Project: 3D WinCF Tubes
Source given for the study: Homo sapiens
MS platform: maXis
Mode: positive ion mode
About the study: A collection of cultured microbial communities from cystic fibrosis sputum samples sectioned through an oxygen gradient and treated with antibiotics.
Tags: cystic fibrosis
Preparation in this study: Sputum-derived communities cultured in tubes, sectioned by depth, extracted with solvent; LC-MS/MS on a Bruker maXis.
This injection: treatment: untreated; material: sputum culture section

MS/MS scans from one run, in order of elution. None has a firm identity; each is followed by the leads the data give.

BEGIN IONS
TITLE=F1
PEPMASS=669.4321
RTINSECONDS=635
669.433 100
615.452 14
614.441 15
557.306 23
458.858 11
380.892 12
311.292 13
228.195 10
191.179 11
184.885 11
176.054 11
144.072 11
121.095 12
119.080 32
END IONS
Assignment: Small ions: 121.095 C4H13N2O2+, 119.080 C4H11N2O2+.

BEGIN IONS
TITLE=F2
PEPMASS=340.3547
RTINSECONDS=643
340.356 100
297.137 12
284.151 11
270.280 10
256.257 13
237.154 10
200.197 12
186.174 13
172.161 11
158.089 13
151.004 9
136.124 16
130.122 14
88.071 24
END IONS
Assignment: Ion formula probably C22H46NO+. This scan alone may not settle the call.

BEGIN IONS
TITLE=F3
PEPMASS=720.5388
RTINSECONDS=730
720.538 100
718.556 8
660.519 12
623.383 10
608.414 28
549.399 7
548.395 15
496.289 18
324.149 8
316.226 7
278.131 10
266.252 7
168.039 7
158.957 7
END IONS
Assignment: Precursor loses C2H4O2 to 660.519. Small ions: 168.039 C6H6N3O3+.
